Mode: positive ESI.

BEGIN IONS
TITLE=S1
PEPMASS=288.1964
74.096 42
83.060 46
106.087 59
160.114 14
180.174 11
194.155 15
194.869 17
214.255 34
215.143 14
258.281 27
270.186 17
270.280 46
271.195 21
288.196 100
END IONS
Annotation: Best ion formula, uncertain: C18H26NO2+.

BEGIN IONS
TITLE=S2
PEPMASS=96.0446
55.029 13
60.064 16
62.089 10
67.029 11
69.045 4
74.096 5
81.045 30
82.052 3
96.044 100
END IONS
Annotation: Best ion formula, uncertain: C5H6NO+.

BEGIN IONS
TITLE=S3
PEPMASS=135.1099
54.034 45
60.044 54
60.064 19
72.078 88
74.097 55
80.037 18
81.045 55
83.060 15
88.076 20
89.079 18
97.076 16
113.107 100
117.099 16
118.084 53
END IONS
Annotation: Losses from the precursor: NH3 to 118.084, H2O to 117.099. Formula: undetermined. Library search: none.
